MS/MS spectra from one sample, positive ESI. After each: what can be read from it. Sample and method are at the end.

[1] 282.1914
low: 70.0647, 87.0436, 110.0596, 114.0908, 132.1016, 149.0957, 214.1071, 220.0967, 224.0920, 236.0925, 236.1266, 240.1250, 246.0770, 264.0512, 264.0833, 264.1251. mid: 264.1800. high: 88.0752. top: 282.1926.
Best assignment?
Candidate ion formulas, none certain: C12H28NO6+, score 0.89. Top candidate: [M+H]+ of C12H27NO6. Assuming C12H28NO6+: fragment formulas: 264.1800 C12H26NO5+, 132.1016 C6H14NO2+, 88.0752 C4H10NO+. Neutral losses: H2O to 264.1800. Observed at 72 s.

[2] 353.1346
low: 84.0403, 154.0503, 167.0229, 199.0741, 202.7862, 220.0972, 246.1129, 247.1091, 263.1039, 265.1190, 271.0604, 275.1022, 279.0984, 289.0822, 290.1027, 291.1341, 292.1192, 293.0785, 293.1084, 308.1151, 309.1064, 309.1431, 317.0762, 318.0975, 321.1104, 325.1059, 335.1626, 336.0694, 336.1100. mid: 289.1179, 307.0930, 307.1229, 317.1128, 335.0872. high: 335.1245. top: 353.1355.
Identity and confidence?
Neutral losses: 2 H2O to 317.1128, CH2O2 + H2O to 289.1179. Observed at 76 s.

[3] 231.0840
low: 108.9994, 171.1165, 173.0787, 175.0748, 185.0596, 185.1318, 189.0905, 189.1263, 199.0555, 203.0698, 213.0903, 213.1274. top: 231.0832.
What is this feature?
Ion formula probably C8H16NaO6+. Another ion of the same compound would help confirm this. Observed at 63 s.

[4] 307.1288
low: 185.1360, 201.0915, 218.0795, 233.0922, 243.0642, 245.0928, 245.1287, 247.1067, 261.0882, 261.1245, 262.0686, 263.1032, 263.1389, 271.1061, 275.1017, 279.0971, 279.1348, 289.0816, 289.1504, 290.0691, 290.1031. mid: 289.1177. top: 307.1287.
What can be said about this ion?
Fragments: 289.1177 C15H17N2O4+, 279.0971 C13H15N2O5+, 271.1061 C15H15N2O3+, 247.1067 C13H15N2O3+. Ion formula C15H19N2O5+; adduct and structure open. Observed at 79 s.

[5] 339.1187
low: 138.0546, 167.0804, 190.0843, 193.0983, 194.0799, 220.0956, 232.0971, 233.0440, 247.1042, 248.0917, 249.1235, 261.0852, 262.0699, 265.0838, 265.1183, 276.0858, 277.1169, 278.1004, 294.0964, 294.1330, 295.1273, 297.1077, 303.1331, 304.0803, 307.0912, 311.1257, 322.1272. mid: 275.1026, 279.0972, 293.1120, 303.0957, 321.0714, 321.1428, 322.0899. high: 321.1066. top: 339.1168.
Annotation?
Ion C15H19N2O7+, likely [M+H]+ of C15H18N2O7; structure open. This scan alone may not settle the call. Confidence 0.81. Observed at 96 s.

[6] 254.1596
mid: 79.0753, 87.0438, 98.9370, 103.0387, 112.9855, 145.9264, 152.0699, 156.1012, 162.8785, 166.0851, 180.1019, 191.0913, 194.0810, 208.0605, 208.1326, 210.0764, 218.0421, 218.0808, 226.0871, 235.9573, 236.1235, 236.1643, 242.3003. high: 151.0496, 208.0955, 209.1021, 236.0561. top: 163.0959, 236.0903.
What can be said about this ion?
Ion formula C10H24NO6+; adduct and structure open. This scan alone may not settle the call. Observed at 98 s.

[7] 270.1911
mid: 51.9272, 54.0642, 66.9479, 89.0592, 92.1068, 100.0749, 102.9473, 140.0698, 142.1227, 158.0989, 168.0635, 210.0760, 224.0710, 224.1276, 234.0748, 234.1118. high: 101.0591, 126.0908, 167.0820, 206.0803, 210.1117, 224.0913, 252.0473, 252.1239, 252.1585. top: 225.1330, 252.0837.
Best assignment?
Neutral losses: C2H7N to 225.1330. Observed at 71 s.

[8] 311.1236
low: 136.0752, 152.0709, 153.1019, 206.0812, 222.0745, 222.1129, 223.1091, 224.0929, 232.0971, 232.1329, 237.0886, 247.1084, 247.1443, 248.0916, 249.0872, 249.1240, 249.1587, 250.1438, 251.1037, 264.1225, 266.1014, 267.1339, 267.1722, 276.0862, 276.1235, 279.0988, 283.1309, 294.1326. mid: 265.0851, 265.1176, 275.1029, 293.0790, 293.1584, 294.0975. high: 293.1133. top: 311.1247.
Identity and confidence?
Neutral losses: CO2 to 267.1339, CH3NO to 266.1014, CH2O2 to 265.1176. Fragments with one fitting formula: 153.1019 C8H13N2O+, 136.0752 C8H10NO+. Observed at 90 s.

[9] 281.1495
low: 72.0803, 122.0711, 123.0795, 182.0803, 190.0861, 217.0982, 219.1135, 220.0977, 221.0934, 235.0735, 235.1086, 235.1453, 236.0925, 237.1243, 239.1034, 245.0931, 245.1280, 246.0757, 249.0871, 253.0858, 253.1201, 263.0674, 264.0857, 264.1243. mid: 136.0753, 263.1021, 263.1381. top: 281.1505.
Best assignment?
Neutral losses: H2O to 263.1381, 2 H2O to 245.1280. Fragments with one fitting formula: 136.0753 C8H10NO+, 123.0795 C8H11O+, 122.0711 C6H8N3+, 72.0803 C4H10N+. Observed at 92 s.

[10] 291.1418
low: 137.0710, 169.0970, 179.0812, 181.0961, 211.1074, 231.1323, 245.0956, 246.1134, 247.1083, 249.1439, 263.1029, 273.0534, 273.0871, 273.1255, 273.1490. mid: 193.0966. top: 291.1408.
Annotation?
Ion formula probably C11H24NaO7+. Another ion of the same compound would help confirm this. Observed at 67 s.

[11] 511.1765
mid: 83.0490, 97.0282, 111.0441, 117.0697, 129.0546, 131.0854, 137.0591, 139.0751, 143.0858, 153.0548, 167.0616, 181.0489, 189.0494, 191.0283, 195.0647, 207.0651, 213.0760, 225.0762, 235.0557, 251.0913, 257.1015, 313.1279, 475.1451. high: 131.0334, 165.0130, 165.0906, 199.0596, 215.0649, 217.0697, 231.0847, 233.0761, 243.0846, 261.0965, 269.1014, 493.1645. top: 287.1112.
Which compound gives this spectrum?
Neutral losses: H2O to 493.1645. Fragments with one fitting formula: 165.0906 C10H13O2+, 139.0751 C8H11O2+, 131.0854 C10H11+, 131.0334 C5H7O4+, 97.0282 C5H5O2+. Observed at 74 s.

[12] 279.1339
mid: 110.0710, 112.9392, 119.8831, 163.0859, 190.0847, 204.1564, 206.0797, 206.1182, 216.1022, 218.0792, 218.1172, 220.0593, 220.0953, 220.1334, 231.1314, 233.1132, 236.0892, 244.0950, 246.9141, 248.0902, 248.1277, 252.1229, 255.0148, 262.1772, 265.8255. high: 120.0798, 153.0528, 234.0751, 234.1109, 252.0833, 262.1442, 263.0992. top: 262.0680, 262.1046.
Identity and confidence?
Neutral losses: HCN to 252.1229, CH5N to 248.0902, CH3NO to 234.1109, C2H7N to 234.0751. Fragments with one fitting formula: 120.0798 C8H10N+, 110.0710 C5H8N3+. Observed at 85 s.

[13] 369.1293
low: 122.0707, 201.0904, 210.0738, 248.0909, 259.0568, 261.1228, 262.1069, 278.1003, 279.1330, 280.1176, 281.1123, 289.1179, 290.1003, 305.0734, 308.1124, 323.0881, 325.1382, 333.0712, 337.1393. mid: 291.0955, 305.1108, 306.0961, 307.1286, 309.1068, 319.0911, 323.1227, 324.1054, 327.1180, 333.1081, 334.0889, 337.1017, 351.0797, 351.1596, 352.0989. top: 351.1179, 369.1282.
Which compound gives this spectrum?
Ion C16H21N2O8+, likely [M+H]+ of C16H20N2O8; structure open. This scan alone may not settle the call. Confidence 0.78. Observed at 91 s.

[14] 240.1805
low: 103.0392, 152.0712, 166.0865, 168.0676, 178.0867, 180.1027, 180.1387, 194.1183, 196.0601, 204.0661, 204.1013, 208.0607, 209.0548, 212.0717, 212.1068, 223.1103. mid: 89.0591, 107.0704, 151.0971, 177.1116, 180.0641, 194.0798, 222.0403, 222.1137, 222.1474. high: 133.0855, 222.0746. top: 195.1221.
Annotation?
Fragment formulas: 195.1221 C8H19O5+, 177.1116 C8H17O4+, 107.0704 C4H11O3+, 89.0591 C4H9O2+. [M+NH4]+ of C10H22O5; best candidate, uncertain: 3,6,9,12-Tetraoxatetradecan-1-ol, CCOCCOCCOCCOCCO. Confidence 0.61. Observed at 82 s.
Candidates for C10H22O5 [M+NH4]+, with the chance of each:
3,6,9,12-Tetraoxatetradecan-1-ol, CCOCCOCCOCCOCCO, p=0.61
not listed, p=0.39

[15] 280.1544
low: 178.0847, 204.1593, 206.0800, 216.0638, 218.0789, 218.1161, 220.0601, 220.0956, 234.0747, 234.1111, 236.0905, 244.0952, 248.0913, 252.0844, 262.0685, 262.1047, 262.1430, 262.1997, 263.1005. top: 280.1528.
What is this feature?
Ion formula C15H22NO4+; adduct and structure open. Another ion of the same compound would help confirm this. Observed at 80 s.

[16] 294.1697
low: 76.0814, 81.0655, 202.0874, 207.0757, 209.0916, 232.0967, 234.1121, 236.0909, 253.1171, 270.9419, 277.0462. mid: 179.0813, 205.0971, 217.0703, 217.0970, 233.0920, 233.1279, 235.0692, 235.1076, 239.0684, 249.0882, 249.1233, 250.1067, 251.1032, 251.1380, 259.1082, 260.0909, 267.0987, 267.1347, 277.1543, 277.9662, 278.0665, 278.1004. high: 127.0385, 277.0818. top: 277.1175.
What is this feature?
Likely metal adduct ion. This scan alone may not settle the call. Confidence 0.69. Observed at 98 s.

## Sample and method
Source given for the study: environmental samples
Mass spectrometer: LTQ Orbitrap Elite
Study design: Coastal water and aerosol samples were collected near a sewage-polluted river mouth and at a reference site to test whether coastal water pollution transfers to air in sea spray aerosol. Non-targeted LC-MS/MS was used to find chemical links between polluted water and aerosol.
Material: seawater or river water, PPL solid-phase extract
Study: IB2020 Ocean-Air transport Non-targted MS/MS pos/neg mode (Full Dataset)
Keywords: Non-targted MS/MS, DOM, Aerosols, Anthropogenic pollution
